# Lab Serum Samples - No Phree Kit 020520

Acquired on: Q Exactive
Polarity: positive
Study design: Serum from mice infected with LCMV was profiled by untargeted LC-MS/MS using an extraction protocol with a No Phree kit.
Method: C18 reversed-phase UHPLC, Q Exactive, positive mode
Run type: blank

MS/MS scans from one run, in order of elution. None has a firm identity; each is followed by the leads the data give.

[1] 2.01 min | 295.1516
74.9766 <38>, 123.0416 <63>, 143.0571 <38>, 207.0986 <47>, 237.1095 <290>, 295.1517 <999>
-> Tentative composition C14H24NaO5+. A better scan would help confirm this.

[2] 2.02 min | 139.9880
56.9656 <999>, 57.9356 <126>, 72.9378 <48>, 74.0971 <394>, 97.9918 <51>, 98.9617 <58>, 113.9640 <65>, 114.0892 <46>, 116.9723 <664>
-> Reads as inorganic or metal-containing ion. Estimated probability 0.80.

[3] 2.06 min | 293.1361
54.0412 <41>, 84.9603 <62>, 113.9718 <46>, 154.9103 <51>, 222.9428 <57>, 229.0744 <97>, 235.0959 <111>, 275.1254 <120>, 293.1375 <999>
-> Tentative composition C14H22NaO5+. A better scan would help confirm this.

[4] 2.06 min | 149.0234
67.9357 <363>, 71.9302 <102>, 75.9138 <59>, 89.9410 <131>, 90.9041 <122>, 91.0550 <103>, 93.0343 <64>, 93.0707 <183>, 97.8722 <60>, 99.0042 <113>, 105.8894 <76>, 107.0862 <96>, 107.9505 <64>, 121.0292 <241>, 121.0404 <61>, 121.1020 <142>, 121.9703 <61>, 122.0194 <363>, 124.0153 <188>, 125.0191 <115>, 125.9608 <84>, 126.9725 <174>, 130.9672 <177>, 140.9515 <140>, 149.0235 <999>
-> Tentative composition C8H5O3+. A better scan would help confirm this.

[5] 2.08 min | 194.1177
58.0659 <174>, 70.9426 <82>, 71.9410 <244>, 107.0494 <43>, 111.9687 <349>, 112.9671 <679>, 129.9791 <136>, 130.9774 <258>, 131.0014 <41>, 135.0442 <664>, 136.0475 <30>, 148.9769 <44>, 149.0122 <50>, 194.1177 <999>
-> Likely formula C11H16NO2 ([M]+, ion C11H16NO2+).

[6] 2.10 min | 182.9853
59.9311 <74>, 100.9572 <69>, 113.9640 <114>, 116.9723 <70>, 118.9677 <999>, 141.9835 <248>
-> Reads as inorganic or metal-containing ion. Estimated probability 0.80.

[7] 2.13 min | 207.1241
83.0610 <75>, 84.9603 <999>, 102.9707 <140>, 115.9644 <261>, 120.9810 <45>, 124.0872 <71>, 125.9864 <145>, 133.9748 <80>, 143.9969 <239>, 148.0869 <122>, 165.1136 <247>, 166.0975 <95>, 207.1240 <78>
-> The ion is C10H15N4O+. A better scan would help confirm this. Some main peaks are unassigned, so the spectrum may be mixed.

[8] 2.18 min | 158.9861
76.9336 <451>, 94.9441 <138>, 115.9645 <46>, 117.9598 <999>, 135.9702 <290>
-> Reads as inorganic or metal-containing ion. Estimated probability 0.80.

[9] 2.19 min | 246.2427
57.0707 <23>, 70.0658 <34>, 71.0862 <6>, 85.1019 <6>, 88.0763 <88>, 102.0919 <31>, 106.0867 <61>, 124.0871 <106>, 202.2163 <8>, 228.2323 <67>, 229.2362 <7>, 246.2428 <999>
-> The ion is C14H32NO2+. Class: Fatty Acyls. Estimated probability 1.00.
Peak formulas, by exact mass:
- 246.2428: C14H32NO2+ precursor
- 228.2323: C14H30NO+ (H2O lost)
- 85.1019: C6H13+ (C8H19NO2 lost)
- 71.0862: C5H11+ (C9H21NO2 lost)
- 57.0707: C4H9+ (C10H23NO2 lost)

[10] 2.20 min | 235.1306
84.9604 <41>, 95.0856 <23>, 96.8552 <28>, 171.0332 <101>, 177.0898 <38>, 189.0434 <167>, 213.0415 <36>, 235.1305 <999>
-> Tentative composition C12H20NaO3+. This ion alone may not settle the call.

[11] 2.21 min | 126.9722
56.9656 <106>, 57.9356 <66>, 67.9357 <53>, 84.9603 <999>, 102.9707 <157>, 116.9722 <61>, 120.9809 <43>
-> Reads as inorganic or metal-containing ion. Estimated probability 0.80.

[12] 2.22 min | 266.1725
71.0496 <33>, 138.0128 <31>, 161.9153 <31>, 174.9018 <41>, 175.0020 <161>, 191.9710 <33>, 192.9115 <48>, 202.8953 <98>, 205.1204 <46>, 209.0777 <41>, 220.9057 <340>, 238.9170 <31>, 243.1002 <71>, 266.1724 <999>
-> Reads as inorganic or metal-containing ion. Estimated probability 0.80.

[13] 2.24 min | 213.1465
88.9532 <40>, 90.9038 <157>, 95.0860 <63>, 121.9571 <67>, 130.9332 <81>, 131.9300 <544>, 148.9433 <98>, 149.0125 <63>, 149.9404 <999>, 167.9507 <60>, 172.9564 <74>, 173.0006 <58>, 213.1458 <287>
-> Reads as inorganic or metal-containing ion. Estimated probability 0.80.

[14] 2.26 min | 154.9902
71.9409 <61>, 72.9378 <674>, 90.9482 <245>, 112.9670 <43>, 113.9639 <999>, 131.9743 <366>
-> Reads as inorganic or metal-containing ion. Estimated probability 0.80.

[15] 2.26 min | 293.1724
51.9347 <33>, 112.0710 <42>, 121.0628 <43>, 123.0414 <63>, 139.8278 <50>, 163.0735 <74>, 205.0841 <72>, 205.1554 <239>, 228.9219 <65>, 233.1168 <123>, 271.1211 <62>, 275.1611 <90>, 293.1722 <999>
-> Tentative composition C15H26NaO4+. A better scan would help confirm this.

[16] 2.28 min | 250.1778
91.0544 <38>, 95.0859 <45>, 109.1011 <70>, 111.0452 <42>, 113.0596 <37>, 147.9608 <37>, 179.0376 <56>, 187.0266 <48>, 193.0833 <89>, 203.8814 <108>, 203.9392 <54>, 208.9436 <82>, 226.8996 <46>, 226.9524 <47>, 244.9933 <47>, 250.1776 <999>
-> The ion is C13H25NNaO2+. This ion alone may not settle the call.

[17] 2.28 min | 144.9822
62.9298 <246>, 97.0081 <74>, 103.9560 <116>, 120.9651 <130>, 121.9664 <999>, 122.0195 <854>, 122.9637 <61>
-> Reads as inorganic or metal-containing ion. A better scan would help confirm this. Estimated probability 0.78.

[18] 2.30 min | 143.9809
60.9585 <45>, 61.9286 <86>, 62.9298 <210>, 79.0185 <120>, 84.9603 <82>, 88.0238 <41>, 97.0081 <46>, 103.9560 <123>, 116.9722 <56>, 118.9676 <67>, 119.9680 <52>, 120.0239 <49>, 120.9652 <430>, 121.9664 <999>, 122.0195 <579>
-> Reads as inorganic or metal-containing ion. Estimated probability 0.80.

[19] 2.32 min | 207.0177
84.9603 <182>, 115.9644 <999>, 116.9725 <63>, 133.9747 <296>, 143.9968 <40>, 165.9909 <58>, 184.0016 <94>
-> Reads as inorganic or metal-containing ion. Estimated probability 0.80.
